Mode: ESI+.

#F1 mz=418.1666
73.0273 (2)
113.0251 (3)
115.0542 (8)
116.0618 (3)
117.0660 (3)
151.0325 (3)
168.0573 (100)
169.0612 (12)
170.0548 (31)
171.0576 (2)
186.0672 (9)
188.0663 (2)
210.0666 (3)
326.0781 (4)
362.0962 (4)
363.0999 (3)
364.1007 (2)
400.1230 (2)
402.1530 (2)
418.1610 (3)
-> [M+H]+ of C19H28ClNO7; probably CC(NC(C)(C)C)C(OC1OC(C(=O)O)C(O)C(O)C1O)c1cccc(Cl)c1 or a near isomer. Likely class: Organooxygen compounds. Estimated probability 0.73. Retention 3.3 min.
Structure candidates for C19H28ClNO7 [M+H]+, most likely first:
CC(NC(C)(C)C)C(OC1OC(C(=O)O)C(O)C(O)C1O)c1cccc(Cl)c1 0.73
CC(C(O)c1cccc(Cl)c1)N(C1OC(C(=O)O)C(O)C(O)C1O)C(C)(C)C 0.05
none of these 0.22
Assigned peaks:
115.0542: C9H7+
168.0573: C9H11ClN+
418.1610: C19H29ClNO7+ precursor

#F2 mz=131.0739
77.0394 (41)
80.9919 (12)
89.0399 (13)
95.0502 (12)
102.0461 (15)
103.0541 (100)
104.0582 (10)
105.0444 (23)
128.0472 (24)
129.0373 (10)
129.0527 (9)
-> Low-mass fragments fit 103.0541 C8H7+, 77.0394 C6H5+. Retention 3.6 min.

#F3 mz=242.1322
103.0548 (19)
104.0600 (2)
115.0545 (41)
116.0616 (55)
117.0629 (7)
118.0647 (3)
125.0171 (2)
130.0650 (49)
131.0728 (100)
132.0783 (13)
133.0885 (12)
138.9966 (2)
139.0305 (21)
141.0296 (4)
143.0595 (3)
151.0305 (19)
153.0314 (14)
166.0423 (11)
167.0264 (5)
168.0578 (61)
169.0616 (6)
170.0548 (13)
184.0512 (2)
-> Tentatively threo-Dihydrobupropion, CC(NC(C)(C)C)C(O)c1cccc(Cl)c1 (C13H20ClNO, [M+H]+). Retention 3.6 min.

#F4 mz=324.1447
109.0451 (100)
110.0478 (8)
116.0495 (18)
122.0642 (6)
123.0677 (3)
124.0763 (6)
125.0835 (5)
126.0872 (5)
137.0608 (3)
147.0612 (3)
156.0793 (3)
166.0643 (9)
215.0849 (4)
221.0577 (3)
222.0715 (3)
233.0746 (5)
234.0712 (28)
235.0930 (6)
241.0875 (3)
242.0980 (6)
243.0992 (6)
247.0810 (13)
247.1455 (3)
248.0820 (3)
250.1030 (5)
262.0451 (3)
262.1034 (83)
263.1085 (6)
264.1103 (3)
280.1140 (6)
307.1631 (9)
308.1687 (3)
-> Low-mass fragments fit 124.0763 C7H10NO+, 116.0495 C8H6N+. Retention 4.1 min.

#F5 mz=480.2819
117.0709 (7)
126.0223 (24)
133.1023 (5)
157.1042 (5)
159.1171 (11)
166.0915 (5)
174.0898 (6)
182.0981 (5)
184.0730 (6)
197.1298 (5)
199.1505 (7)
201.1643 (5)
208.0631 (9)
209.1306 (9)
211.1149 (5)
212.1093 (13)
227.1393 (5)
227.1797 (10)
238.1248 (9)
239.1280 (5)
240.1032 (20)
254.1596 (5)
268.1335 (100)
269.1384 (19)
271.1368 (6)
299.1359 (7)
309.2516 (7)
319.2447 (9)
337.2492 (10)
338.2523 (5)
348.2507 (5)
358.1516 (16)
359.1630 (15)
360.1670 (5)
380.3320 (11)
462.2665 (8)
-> Best ion formula, uncertain: C26H42NO5S+. Likely class: Steroids and steroid derivatives. Estimated probability 0.52. Retention 4.5 min.
Assigned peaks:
117.0709: C9H9+
126.0223: C2H8NO3S+
133.1023: C10H13+
157.1042: C9H17S+
159.1171: C12H15+
201.1643: C15H21+
211.1149: C12H19OS+
227.1797: C17H23+
239.1280: C13H19O4+
271.1368: C14H23O3S+
462.2665: C26H40NO4S+ loss of H2O

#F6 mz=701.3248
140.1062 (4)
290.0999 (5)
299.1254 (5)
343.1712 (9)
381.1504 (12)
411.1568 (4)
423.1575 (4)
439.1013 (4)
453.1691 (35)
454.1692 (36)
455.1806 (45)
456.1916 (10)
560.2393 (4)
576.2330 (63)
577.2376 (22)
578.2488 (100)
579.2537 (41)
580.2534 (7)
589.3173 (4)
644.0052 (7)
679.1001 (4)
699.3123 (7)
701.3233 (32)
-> Ion C38H45N4O9+, likely [M+H]+ of C38H44N4O9; structure open. Likely class: Tetrapyrroles and derivatives. Estimated probability 0.82. Retention 4.9 min.
Structure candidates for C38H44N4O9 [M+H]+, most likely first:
C=CC1=C(C)C(Cc2[nH]c(C3c4[nH]c(Cc5[nH]c(C=O)c(C)c5CCOC(=O)CC)c(C)c4C(=O)C3C(=O)OC)c(CCC(=O)O)c2C)NC1=O (in silico) 0.13
none of these 0.87
Assigned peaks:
299.1254: C13H19N2O6+
381.1504: C26H21O3+
423.1575: C23H23N2O6+
454.1692: C19H26N4O9+•
455.1806: C24H27N2O7+
456.1916: C27H26N3O4+
576.2330: C31H34N3O8+ loss of C7H11NO
578.2488: C31H36N3O8+ loss of C7H9NO
701.3233: C38H45N4O9+ precursor

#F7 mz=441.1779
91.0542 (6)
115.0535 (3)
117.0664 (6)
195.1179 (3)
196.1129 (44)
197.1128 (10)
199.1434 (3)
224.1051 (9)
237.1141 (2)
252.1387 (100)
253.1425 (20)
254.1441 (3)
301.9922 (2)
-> Low-mass fragments fit 117.0664 C4H9N2O2+, 91.0542 C7H7+. Retention 5.0 min.

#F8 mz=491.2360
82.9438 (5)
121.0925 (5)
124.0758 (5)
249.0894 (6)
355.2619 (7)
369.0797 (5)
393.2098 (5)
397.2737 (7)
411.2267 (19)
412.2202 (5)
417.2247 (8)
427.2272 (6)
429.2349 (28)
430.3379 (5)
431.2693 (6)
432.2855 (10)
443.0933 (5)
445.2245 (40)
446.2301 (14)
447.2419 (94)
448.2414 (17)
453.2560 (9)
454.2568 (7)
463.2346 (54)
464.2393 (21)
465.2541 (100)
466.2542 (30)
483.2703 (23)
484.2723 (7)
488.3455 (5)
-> Mass differences fit CO2 to 447.2419. Low-mass fragments fit 124.0758 C7H10NO+. Retention 5.2 min.

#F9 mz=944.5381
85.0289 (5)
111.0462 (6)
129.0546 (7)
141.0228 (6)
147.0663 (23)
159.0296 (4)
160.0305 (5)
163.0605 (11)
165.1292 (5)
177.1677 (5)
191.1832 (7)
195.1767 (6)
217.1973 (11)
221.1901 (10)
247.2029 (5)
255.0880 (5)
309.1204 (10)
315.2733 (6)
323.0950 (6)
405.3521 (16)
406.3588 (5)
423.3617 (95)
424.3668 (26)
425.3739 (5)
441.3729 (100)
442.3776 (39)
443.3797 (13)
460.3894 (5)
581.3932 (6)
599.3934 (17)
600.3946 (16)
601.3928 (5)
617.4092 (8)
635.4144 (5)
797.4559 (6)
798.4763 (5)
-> Low-mass fragments fit 163.0605 C6H11O5+, 129.0546 C6H9O3+, 85.0289 C4H5O2+. Retention 5.3 min.

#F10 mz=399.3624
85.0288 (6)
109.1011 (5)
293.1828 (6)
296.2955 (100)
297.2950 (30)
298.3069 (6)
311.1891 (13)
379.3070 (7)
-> [M+H]+ of C23H46N2O3; probably pendecamaine, CCCCCCCCCCCCCCCC(=O)NCCC[N+](C)(C)CC(=O)[O-] or a near isomer. Likely class: Carboxylic acids and derivatives. Estimated probability 0.79. Retention 6.4 min.
Structure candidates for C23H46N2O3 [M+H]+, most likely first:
pendecamaine, CCCCCCCCCCCCCCCC(=O)NCCC[N+](C)(C)CC(=O)[O-] 0.79
none of these 0.21
Assigned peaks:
85.0288: C4H5O2+
109.1011: C8H13+
296.2955: C19H38NO+ loss of C4H9NO2

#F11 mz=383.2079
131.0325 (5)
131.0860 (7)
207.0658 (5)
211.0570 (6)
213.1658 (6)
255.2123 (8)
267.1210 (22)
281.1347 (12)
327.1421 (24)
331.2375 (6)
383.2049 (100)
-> Tentatively Tributyl citrate, CCCCOC(=O)CC(O)(CC(=O)OCCCC)C(=O)OCCCC (C18H32O7, [M+Na]+). Likely class: Carboxylic acids and derivatives. Estimated probability 0.65. Retention 7.0 min.
Structure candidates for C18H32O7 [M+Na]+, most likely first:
Tributyl citrate, CCCCOC(=O)CC(O)(CC(=O)OCCCC)C(=O)OCCCC 0.65
tris(2-methylpropyl) 2-hydroxypropane-1,2,3-tricarboxylate, CC(C)COC(=O)CC(O)(CC(=O)OCC(C)C)C(=O)OCC(C)C 0.18
none of these 0.17
Assigned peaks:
131.0325: C3H8NaO4+
131.0860: C10H11+
207.0658: C11H11O4+ loss of C7H21NaO3
267.1210: C12H20NaO5+ loss of C6H12O2
327.1421: C14H24NaO7+ loss of C4H8
383.2049: C18H32NaO7+ precursor

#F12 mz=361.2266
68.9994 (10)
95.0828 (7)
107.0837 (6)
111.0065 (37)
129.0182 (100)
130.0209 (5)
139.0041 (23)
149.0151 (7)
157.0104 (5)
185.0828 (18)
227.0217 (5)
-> Tentatively Tributyl citrate, CCCCOC(=O)CC(O)(CC(=O)OCCCC)C(=O)OCCCC (C18H32O7, [M+H]+). Likely class: Carboxylic acids and derivatives. Another ion of the same compound would help confirm this. Estimated probability 0.61. Retention 7.0 min.
Assigned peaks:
129.0182: C5H5O4+

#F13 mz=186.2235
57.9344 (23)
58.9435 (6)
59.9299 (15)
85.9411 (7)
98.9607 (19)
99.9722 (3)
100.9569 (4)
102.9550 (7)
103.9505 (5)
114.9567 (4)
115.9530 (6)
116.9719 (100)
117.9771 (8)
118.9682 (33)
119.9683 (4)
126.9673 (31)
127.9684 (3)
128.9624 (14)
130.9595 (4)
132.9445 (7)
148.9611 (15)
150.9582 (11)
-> Best ion formula, uncertain: C12H28N+. Possibly formed in the source. Much of the strong signal is not assigned to this ion. Retention 12.2 min.

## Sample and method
Organism or sample type: Homo sapiens
MS platform: maXis
Study design: Untargeted metabolomics of human fecal samples from people with inflammatory bowel disease (Crohn's disease, ulcerative colitis) and healthy people, to relate metabolite profiles to disease group and severity. Runs include extraction blanks, no-injection blanks and standard mixes.
Preparation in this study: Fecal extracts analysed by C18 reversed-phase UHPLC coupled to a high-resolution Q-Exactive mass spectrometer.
Clinical group: Crohn's disease
Material: feces
Study: IBD Severity Part 2 Human Samples
